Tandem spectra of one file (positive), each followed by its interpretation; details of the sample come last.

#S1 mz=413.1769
85.0286 (50, C4H5O2+), 95.0856 (65, C7H11+), 135.0806 (128, C9H11O+), 177.1276 (58, C12H17O+), 181.0861 (420, C10H13O3+), 219.1382 (70, C14H19O2+), 237.1471 (999, C12H22NaO3+), 237.1816 (66, C13H26NaO2+), 238.1507 (48), 413.1769 (82, precursor)
Assignment: Best ion formula, uncertain: C18H30NaO9+. Another ion of the same compound would help confirm this. Retention time: 204 s.

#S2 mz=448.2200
135.0805 (119, C9H11O+), 177.1276 (47, C12H17O+), 181.0860 (999, C10H13O3+), 191.1432 (46, C13H19O+), 219.1383 (116, C14H19O2+), 237.1487 (666, C14H21O3+), 237.1837 (87), 238.1522 (44)
Assignment: Best ion formula, uncertain: C20H34NO10+. Retention time: 205 s.

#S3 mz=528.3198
81.0701 (434, C6H9+), 85.0650 (314, C5H9O+), 141.0183 (218, C6H5O4+), 162.1126 (416, C7H16NO3+), 281.2261 (955, C21H29+), 299.2363 (999, C21H31O+), 317.2471 (301, C21H33O2+), 335.2578 (459, C21H35O3+), 351.2155 (135, C20H31O5+), 353.2303 (261)
Assignment: Best ion formula, uncertain: C27H46NO9+. This scan alone may not settle the call. Retention time: 205 s.

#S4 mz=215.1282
67.0547 (197, C5H7+), 81.0701 (295, C6H9+), 91.0543 (181, C7H7+), 93.0701 (162, C7H9+), 95.0857 (221, C7H11+), 105.0701 (193, C8H9+), 107.0857 (302, C8H11+), 109.1014 (629, C8H13+), 133.1013 (999, C10H13+ loss of CH6O4), 151.1120 (546, C10H15O+ loss of CH2O2 + H2O)
Assignment: Ion C11H19O4+, likely [M+H]+ of C11H18O4; structure open. Retention time: 207 s.

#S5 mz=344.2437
60.0813 (190, C3H10N+), 67.0547 (229, C5H7+), 81.0701 (586, C6H9+), 85.0286 (176, C4H5O2+), 123.1169 (795, C9H15+), 141.1275 (562, C9H17O+), 144.1021 (60, C7H14NO2+), 145.0498 (36, C6H9O4+), 285.1693 (80, C15H25O5+ loss of C3H9N), 344.2436 (999, precursor)
Assignment: Ion C18H34NO5+, likely [M+H]+ of C18H33NO5; structure open. Retention time: 208 s.

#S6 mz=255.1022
81.0701 (98, C6H9+), 85.0286 (122, C4H5O2+), 95.0856 (92), 105.0336 (671, C7H5O+), 135.0806 (196, C9H11O+), 177.0549 (120, C10H9O3+ loss of C6H6), 195.1017 (586), 209.0963 (999, C15H13O+ loss of CH2O2), 219.1384 (135), 255.1018 (140, precursor)
Assignment: Tentatively Ketoprofen, CC(C(=O)O)c1cccc(C(=O)c2ccccc2)c1 (C16H14O3, [M+H]+). Likely class: Benzene and substituted derivatives. Retention time: 209 s.
Chance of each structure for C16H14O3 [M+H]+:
Ketoprofen, CC(C(=O)O)c1cccc(C(=O)c2ccccc2)c1 (69%)
none of these (31%)

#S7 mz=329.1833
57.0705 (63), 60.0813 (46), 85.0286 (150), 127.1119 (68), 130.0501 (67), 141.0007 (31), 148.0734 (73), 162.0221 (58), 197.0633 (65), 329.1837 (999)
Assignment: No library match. Formula: undetermined. By mass alone: 130.0501 C5H8NO3+, 85.0286 C4H5O2+, 60.0813 C3H10N+, 57.0705 C4H9+. Retention time: 210 s.

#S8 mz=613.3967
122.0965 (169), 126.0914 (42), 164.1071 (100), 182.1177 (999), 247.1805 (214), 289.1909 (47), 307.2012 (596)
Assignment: The ion at 307.2012 would be the monomer if this is a proton-bound dimer. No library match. Ranked ion formulas (unconfirmed): C34H53N4O6+ 0.09. By mass alone: 122.0965 C8H12N+. Retention time: 210 s.

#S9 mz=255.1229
105.0336 (124, C7H5O+), 135.0805 (256, C9H11O+), 177.0912 (103, C11H13O2+ loss of C2H6O3), 191.1068 (59, C12H15O2+ loss of CH2O2 + H2O), 195.1017 (999, C11H15O3+ loss of C2H4O2), 196.1051 (44), 209.0965 (188), 237.1123 (83, C13H17O4+ loss of H2O)
Assignment: Tentatively 3,4-dimethyl-5-carboxyethyl-2-furanbutanoic acid, Cc1c(CCCC(=O)O)oc(CCC(=O)O)c1C or a related isomer (C13H18O5, [M+H]+). Retention time: 213 s.
Chance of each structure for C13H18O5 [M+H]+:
3,4-dimethyl-5-carboxyethyl-2-furanbutanoic acid, Cc1c(CCCC(=O)O)oc(CCC(=O)O)c1C (33%)
4-methyl-5-carboxyethyl-2-furanpentanoic acid, Cc1cc(CCCCC(=O)O)oc1CCC(=O)O (19%)
none of these (48%)

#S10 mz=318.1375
76.0219 (88, C2H6NS+), 84.0446 (108, C4H6NO+), 95.0856 (226, C7H11+), 109.1013 (132, C8H13+), 118.0322 (95, C4H8NOS+), 122.0272 (872, C3H8NO2S+), 130.0501 (390, C5H8NO3+), 146.0272 (87, C5H8NO2S+), 162.0222 (999, C5H8NO3S+), 164.0378 (428, C5H10NO3S+)
Assignment: Best ion formula, uncertain: C14H24NO5S+. Retention time: 213 s.

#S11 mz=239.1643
81.0701 (107, C6H9+), 95.0856 (149, C7H11+), 119.0856 (172, C9H11+), 161.1327 (130, C12H17+ loss of C2H6O3), 163.0756 (999), 164.0790 (265), 175.1483 (158, C13H19+ loss of CH2O2 + H2O), 193.1590 (191, C13H21O+ loss of CH2O2), 203.1435 (140, C14H19O+ loss of 2 H2O), 221.1540 (380, C14H21O2+ loss of H2O)
Assignment: Composition C14H23O3+; not identified further. Retention time: 213 s.

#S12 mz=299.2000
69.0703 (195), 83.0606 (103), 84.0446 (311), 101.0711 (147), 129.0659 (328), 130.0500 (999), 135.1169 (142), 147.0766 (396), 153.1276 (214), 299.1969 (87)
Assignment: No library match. Formula: undetermined. By mass alone: 153.1276 C10H17O+, 135.1169 C10H15+, 84.0446 C4H6NO+, 83.0606 C4H7N2+, 69.0703 C5H9+. Retention time: 214 s.

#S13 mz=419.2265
81.0702 (537, C6H9+), 95.0857 (703, C7H11+), 97.1013 (369, C7H13+), 109.1013 (587, C8H13+), 123.1169 (416, C9H15+), 179.1797 (391, C13H23+), 189.1640 (838, C14H21+), 197.1902 (328, C13H25O+), 207.1747 (999, C14H23O+), 225.1853 (456, C14H25O2+)
Assignment: Ion C20H35O9+, likely [M+H]+ of C20H34O9; structure open. Retention time: 215 s.

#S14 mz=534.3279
62.0605 (899, C2H8NO+), 81.0701 (81, C6H9+), 95.0856 (83, C7H11+), 113.0962 (51, C7H13O+), 141.0183 (69, C6H5O4+), 228.1960 (51, C13H26NO2+), 322.2741 (999, C20H36NO2+), 323.2834 (66), 340.2850 (384, C20H38NO3+), 358.2956 (238, C20H40NO4+)
Assignment: Ion C26H48NO10+, likely [M+H]+ of C26H47NO10; structure open. Retention time: 215 s.

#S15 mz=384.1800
67.0547 (360, C5H7+), 81.0701 (366, C6H9+), 85.0286 (999, C4H5O2+), 93.0700 (364, C7H9+), 95.0857 (405, C7H11+), 107.0856 (237, C8H11+), 109.1012 (243, C8H13+), 114.0552 (587, C5H8NO2+), 121.1013 (232, C9H13+), 160.0607 (962, C6H10NO4+)
Assignment: Best ion formula, uncertain: C17H31NNaO5S+. Another ion of the same compound would help confirm this. Retention time: 216 s.

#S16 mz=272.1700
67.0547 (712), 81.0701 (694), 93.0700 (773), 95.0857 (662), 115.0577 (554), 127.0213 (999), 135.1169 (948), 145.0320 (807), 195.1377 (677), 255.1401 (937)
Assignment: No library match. Formula: undetermined. By mass alone: 93.0700 C7H9+, 81.0701 C6H9+, 67.0547 C5H7+. Retention time: 216 s.

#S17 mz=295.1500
55.0549 (60, C4H7+), 79.0545 (102, C6H7+), 81.0702 (58, C6H9+), 93.0700 (128, C7H9+), 95.0857 (51, C7H11+), 109.1014 (62, C8H13+), 121.1013 (74, C9H13+), 259.1693 (80), 277.2160 (80), 295.1514 (999, precursor)
Assignment: Best ion formula, uncertain: C14H24NaO5+. Another ion of the same compound would help confirm this. Retention time: 216 s.

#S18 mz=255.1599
81.0701 (349, C6H9+), 93.0700 (250, C7H9+), 95.0857 (285, C7H11+), 105.0336 (672, C7H5O+), 173.1327 (454, C13H17+ loss of CH6O4), 191.1432 (255, C13H19O+ loss of CH2O2 + H2O), 201.1275 (385, C14H17O+ loss of 3 H2O), 209.0964 (999), 219.1383 (648, C14H19O2+ loss of 2 H2O), 237.1488 (245, C14H21O3+ loss of H2O)
Assignment: Composition C14H23O4+; not identified further. Retention time: 217 s.

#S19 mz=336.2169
60.0813 (112, C3H10N+), 81.0701 (67, C6H9+), 85.0286 (999, C4H5O2+), 91.0543 (62, C7H7+), 105.0700 (108, C8H9+), 131.0857 (48, C10H11+), 133.1013 (216, C10H13+), 147.1170 (107, C11H15+), 175.1119 (56, C12H15O+), 336.2170 (456, precursor)
Assignment: A weak lead: CAR 12:4, C19H29NO4, [M+H]+. Retention time: 217 s.

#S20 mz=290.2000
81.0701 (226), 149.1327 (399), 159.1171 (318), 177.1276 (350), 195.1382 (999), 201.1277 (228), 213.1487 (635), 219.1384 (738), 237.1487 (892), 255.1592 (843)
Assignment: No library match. Formula: undetermined. By mass alone: 81.0701 C6H9+. Retention time: 218 s.

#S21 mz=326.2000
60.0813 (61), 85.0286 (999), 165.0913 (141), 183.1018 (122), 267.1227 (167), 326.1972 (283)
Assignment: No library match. Formula: undetermined. By mass alone: 85.0286 C4H5O2+, 60.0813 C3H10N+. Retention time: 218 s.

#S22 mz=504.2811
69.0703 (118, C5H9+), 83.0858 (78, C6H11+), 85.0286 (999, C4H5O2+), 149.1327 (66, C11H17+), 269.1746 (124, C15H25O4+), 275.2008 (143, C18H27O2+), 293.2108 (79, C18H29O3+), 328.2485 (328, C18H34NO4+), 329.1725 (201), 504.2810 (365, precursor)
Assignment: Best ion formula, uncertain: C24H42NO10+. This scan alone may not settle the call. Retention time: 218 s.

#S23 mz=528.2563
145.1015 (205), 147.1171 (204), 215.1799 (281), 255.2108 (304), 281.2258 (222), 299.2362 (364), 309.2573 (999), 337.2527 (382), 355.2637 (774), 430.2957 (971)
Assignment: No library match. Formula: undetermined. By mass alone: 147.1171 C11H15+, 145.1015 C11H13+. Retention time: 218 s.

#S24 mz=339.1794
60.0813 (51), 81.0701 (48, C6H9+), 85.0286 (510, C4H5O2+), 93.0701 (59, C7H9+), 95.0857 (45, C7H11+), 135.1171 (54, C10H15+), 149.1327 (68, C11H17+), 214.0899 (47), 279.1584 (68), 339.1790 (999, precursor)
Assignment: Best ion formula, uncertain: C16H28NaO6+. Retention time: 219 s.

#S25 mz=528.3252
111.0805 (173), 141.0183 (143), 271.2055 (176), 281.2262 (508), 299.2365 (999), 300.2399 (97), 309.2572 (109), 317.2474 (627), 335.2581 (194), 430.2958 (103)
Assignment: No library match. Formula: undetermined. Retention time: 220 s.

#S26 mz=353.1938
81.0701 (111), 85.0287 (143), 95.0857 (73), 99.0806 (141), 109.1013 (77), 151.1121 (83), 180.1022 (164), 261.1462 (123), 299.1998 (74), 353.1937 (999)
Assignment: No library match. Ranked ion formulas (unconfirmed): C14H29N2O8+ 0.10. By mass alone: 151.1121 C10H15O+, 109.1013 C8H13+, 99.0806 C6H11O+, 95.0857 C7H11+, 85.0287 C4H5O2+, 81.0701 C6H9+. Retention time: 221 s.

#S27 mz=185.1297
83.0858 (65, C6H11+), 84.9599 (146), 98.0601 (56, C5H8NO+ loss of C4H9NO), 100.0758 (67, C5H10NO+ loss of C4H7NO), 107.0857 (65, C8H11+ loss of CH6N2O2), 125.1074 (260, C7H13N2+ loss of C2H4O2), 126.0915 (999, C7H12NO+ loss of C2H5NO), 138.0552 (51), 143.1181 (130, C7H15N2O+ loss of C2H2O), 185.1290 (205, precursor)
Assignment: Ion C9H17N2O2+, likely [M+H]+ of C9H16N2O2; structure open. Retention time: 221 s.
Chance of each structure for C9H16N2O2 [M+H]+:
N-[3-(2-oxopyrrolidin-1-yl)propyl]acetamide, CC(=O)NCCCN1CCCC1=O (35%)
none of these (65%)

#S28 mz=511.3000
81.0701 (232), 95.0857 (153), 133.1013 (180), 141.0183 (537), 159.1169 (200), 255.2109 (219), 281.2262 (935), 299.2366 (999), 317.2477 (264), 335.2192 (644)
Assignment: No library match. Ranked ion formulas (unconfirmed): C26H43N2O8+ 0.13. By mass alone: 159.1169 C12H15+, 133.1013 C10H13+, 95.0857 C7H11+, 81.0701 C6H9+. Retention time: 222 s.

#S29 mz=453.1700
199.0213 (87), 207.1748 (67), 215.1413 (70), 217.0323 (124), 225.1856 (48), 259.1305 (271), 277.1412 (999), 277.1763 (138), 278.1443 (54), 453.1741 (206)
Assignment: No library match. Formula: undetermined. Retention time: 222 s.

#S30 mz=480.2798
81.0702 (288, C6H9+), 95.0856 (247, C7H11+), 121.1013 (249, C9H13+), 135.1169 (242, C10H15+), 148.0759 (475), 205.1954 (249, C15H25+), 233.1905 (273, C16H25O+), 251.2008 (999, C16H27O2+), 269.2112 (422, C16H29O3+), 333.1445 (381)
Assignment: Best ion formula, uncertain: C22H42NO10+. This scan alone may not settle the call. Retention time: 223 s.

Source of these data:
Organism or sample type: Homo sapiens
Acquired on: Q Exactive
Material: urine
Clinical group: healthy
Method: C18 positive ESI, Q Exactive
Extract: methanol
Dataset: Amerindians UrbanizationGradient
